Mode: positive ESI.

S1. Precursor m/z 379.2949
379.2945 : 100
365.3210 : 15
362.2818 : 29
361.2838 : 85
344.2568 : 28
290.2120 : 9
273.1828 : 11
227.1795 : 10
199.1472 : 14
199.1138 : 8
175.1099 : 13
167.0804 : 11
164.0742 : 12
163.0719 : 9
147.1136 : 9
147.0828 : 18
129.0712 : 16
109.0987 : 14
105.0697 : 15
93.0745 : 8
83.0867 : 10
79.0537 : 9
Ion formula probably C22H39N2O3+. Confidence 0.56. It comes off at 3.3 min.
Assigned peaks: 379.2945 C22H39N2O3+ precursor; 361.2838 C22H37N2O2+ (loss of H2O); 344.2568 C22H34NO2+ (loss of H2O + NH3); 290.2120 C18H28NO2+ (loss of C4H11NO); 199.1472 C15H19+; 175.1099 C12H15O+; 167.0804 C8H11N2O2+; 105.0697 C8H9+; 79.0537 C6H7+

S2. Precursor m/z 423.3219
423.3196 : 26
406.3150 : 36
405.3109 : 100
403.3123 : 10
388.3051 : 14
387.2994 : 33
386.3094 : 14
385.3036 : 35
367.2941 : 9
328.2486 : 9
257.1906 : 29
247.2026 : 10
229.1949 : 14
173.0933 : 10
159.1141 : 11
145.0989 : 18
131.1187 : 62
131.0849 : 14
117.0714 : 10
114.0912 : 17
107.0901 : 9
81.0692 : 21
Ion formula probably C24H43N2O4+. A better scan would help confirm this. Confidence 0.79. It comes off at 3.5 min.
Assigned peaks: 423.3196 C24H43N2O4+ precursor; 405.3109 C24H41N2O3+ (loss of H2O); 387.2994 C24H39N2O2+ (loss of 2 H2O); 385.3036 C21H41N2O4+ (loss of C3H2); 367.2941 C21H39N2O3+ (loss of C3H4O); 328.2486 C18H34NO4+ (loss of C6H9N); 229.1949 C17H25+; 131.0849 C10H11+; 114.0912 C6H12NO+; 81.0692 C6H9+

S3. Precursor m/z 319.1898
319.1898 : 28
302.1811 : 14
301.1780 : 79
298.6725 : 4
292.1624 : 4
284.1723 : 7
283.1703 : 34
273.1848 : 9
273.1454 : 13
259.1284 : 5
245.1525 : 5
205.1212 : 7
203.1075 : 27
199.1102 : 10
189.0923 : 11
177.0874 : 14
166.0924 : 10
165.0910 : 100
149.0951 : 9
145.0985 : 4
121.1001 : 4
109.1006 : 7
Likely formula C19H26O4 ([M+H]+, ion C19H27O4+). A better scan would help confirm this. Confidence 0.84. It comes off at 3.5 min.
Assigned peaks: 319.1898 C19H27O4+ precursor; 301.1780 C19H25O3+ (loss of H2O); 273.1848 C18H25O2+ (loss of CH2O2); 245.1525 C16H21O2+ (loss of C3H6O2); 205.1212 C13H17O2+; 199.1102 C14H15O+; 165.0910 C10H13O2+; 149.0951 C10H13O+; 109.1006 C8H13+
Chance of each structure for C19H26O4 [M+H]+: Cc1c(C)c2c(c(C)c1O)C=CC(C)(CCCC(C)C(=O)O)O2 (in silico) (10%); none of these (90%)

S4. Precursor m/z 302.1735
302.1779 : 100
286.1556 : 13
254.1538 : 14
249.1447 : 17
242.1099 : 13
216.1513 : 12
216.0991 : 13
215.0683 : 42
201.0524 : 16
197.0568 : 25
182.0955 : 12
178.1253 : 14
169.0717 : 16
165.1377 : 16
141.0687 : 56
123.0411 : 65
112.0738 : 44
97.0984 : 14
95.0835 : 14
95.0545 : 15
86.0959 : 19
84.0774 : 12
Fragments with one fitting formula: 165.1377 C10H17N2+, 141.0687 C11H9+, 86.0959 C5H12N+. Often a marker: 86.0959 (leucine or isoleucine immonium); isomers are possible. It comes off at 3.3 min.

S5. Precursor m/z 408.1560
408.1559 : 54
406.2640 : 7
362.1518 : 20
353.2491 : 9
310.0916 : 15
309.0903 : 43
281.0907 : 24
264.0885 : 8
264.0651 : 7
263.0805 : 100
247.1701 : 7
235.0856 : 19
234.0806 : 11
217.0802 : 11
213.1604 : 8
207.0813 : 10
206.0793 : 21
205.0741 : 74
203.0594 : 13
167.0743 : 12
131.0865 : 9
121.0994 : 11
Likely formula C22H21N3O5 ([M+H]+, ion C22H22N3O5+). A better scan would help confirm this. Confidence 0.72. It comes off at 3.4 min.
Assigned peaks: 408.1559 C22H22N3O5+ precursor; 309.0903 C20H11N3O+•; 281.0907 C16H13N2O3+; 264.0651 C16H10NO3+; 263.0805 C16H11N2O2+; 235.0856 C15H11N2O+; 217.0802 C8H13N2O5+; 205.0741 C14H9N2+
Chance of each structure for C22H21N3O5 [M+H]+: CC(C)C(NC(=O)c1cc2c([nH]c3ccccc32)c(-c2ccc(CO)o2)n1)C(=O)O (in silico) (16%); none of these (84%)

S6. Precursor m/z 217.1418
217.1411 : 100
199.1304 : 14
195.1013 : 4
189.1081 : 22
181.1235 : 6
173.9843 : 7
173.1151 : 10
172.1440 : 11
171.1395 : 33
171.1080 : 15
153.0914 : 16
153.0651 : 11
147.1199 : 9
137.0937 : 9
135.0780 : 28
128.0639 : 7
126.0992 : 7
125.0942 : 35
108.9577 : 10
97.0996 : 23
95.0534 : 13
Composition C11H21O4+; not identified further. A better scan would help confirm this. It comes off at 3.3 min.

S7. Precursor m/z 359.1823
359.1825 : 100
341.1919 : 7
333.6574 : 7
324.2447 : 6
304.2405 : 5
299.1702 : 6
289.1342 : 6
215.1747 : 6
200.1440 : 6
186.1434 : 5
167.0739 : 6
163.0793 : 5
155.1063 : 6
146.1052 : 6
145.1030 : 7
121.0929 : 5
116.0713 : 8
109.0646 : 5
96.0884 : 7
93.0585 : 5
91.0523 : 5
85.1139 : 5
Ion formula probably C21H27O5+. A better scan would help confirm this. It comes off at 3.5 min.

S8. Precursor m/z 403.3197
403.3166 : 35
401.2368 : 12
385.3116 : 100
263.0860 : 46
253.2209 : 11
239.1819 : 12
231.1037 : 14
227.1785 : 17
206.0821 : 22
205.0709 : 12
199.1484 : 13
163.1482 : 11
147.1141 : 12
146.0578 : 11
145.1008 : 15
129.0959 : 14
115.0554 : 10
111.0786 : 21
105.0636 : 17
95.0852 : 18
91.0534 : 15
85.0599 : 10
Composition C26H43O3+; not identified further. It comes off at 3.4 min.

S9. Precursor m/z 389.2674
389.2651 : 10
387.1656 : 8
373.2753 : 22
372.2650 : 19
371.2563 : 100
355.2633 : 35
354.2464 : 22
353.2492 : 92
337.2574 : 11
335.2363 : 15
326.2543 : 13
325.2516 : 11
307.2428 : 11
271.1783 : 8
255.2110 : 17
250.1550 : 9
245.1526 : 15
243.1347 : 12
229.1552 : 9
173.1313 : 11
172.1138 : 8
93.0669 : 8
Composition C24H37O4+; not identified further. It comes off at 3.4 min.

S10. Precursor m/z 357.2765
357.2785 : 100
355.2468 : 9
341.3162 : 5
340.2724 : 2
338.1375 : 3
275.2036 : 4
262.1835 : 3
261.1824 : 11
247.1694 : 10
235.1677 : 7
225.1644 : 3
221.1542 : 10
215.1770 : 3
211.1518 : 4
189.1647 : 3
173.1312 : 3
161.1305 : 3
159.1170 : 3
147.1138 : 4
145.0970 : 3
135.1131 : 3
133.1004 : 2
Ion formula probably C24H37O2+. It comes off at 3.3 min.

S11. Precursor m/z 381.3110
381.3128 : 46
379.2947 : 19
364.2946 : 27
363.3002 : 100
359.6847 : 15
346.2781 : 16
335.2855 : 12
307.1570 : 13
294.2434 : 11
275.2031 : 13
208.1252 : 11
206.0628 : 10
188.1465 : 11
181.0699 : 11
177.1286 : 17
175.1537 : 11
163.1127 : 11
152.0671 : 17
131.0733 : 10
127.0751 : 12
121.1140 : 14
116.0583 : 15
Ion formula probably C22H41N2O3+. A better scan would help confirm this. It comes off at 3.4 min.

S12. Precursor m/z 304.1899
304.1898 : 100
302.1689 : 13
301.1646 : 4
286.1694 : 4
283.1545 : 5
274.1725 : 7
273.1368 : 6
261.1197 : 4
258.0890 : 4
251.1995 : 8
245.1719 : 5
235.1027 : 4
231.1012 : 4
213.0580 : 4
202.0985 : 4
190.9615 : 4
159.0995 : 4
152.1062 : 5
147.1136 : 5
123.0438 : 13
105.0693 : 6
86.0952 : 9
Ion formula probably C18H26NO3+. It comes off at 3.3 min.

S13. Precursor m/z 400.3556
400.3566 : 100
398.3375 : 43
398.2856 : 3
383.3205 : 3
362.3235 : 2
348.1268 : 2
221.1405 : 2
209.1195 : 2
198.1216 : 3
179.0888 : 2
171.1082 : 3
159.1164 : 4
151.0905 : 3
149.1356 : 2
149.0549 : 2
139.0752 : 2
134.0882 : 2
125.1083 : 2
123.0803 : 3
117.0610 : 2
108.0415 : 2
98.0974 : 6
Ion formula probably C27H46NO+. It comes off at 3.3 min.

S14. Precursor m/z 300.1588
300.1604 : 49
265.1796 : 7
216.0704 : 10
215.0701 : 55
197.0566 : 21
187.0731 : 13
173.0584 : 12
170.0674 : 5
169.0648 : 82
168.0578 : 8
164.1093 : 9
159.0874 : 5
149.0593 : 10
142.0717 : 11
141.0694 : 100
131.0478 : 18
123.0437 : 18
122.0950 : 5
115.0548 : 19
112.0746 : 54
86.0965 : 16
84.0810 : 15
[M+H]+ of C18H21NO3; best candidate, uncertain: O=C(C=CC=CC=Cc1ccc(O)c(O)c1)N1CCCCC1. Confidence 0.52. It comes off at 3.2 min.
Assigned peaks: 300.1604 C18H22NO3+ precursor; 215.0701 C13H11O3+ (loss of C5H11N); 173.0584 C11H9O2+; 169.0648 C12H9O+; 149.0593 C9H9O2+; 141.0694 C11H9+; 131.0478 C9H7O+; 123.0437 C7H7O2+; 122.0950 C8H12N+; 115.0548 C9H7+; 112.0746 C6H10NO+; 86.0965 C5H12N+; 84.0810 C5H10N+
Chance of each structure for C18H21NO3 [M+H]+: O=C(C=CC=CC=Cc1ccc(O)c(O)c1)N1CCCCC1 (52%); none of these (48%)

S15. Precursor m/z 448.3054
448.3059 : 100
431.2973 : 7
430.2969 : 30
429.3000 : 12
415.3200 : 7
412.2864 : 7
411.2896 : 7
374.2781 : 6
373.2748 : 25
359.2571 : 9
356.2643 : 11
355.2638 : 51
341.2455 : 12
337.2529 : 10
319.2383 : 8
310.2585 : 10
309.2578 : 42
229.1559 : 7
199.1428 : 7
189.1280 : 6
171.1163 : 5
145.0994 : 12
Composition C26H42NO5+; not identified further. A better scan would help confirm this. It comes off at 3.4 min.

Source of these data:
Source: Homo sapiens
Mass spectrometer: maXis
Method: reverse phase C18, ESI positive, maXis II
Material: feces
Extract: methanol-water (1:1)
Clinical group: healthy
Project: twin study
